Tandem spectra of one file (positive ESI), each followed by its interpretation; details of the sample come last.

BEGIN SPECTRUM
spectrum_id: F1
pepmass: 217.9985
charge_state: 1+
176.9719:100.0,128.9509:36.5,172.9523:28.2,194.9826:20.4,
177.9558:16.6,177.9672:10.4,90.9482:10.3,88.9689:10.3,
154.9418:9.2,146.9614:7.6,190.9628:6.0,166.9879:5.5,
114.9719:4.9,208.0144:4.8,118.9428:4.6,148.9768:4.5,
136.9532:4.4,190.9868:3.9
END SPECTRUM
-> Reads as inorganic or metal-containing ion. RT = 543 s

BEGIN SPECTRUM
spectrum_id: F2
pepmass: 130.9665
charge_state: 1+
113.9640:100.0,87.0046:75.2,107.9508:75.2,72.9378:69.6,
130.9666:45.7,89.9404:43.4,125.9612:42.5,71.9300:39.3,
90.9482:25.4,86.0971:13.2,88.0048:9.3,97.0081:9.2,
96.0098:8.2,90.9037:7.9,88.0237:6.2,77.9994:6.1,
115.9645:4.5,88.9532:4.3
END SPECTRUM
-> Probably not a sample metabolite as such: iron adduct ion, FeC2H5NO2+. RT = 544 s

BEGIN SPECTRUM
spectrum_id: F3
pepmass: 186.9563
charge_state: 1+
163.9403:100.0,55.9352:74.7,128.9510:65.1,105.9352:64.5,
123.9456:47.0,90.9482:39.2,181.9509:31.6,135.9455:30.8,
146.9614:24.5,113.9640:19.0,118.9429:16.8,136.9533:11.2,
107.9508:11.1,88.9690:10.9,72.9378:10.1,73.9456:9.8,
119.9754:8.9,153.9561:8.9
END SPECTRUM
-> Reads as inorganic or metal-containing ion. RT = 540 s

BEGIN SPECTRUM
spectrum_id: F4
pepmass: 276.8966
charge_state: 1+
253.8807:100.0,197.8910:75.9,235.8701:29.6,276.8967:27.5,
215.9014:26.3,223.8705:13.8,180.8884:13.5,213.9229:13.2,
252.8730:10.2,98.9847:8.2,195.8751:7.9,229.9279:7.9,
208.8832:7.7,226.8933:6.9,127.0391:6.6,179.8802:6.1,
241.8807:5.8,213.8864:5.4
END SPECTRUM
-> Reads as inorganic or metal-containing ion. RT = 538 s

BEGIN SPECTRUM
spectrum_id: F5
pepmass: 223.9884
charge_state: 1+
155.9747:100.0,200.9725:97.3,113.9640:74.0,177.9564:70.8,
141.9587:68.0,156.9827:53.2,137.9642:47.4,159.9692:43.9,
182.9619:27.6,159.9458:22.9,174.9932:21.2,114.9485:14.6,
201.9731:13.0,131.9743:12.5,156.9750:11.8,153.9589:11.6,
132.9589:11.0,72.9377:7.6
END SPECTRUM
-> Reads as inorganic or metal-containing ion. RT = 539 s

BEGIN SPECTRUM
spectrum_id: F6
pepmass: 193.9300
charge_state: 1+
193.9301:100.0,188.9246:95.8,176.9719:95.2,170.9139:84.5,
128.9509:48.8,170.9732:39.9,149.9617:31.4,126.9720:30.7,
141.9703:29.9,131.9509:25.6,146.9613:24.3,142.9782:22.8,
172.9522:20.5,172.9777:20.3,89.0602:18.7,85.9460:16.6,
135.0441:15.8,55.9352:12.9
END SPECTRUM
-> Reads as inorganic or metal-containing ion. RT = 542 s

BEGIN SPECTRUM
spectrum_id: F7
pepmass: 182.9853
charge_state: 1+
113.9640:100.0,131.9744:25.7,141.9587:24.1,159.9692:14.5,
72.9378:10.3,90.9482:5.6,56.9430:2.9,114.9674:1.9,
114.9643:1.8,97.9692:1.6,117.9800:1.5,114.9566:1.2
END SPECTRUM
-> Reads as inorganic or metal-containing ion. RT = 539 s

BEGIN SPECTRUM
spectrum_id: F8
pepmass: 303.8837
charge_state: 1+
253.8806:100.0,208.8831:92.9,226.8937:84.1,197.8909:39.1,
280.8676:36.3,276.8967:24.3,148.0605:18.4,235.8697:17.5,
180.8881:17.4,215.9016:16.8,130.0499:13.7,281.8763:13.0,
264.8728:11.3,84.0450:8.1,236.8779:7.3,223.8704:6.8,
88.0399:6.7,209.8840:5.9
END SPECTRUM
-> Reads as inorganic or metal-containing ion. RT = 542 s

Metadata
Organism or sample type: Homo sapiens
MS platform: Q Exactive
Study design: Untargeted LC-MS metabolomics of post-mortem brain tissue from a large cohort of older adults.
Material: brain tissue
Study: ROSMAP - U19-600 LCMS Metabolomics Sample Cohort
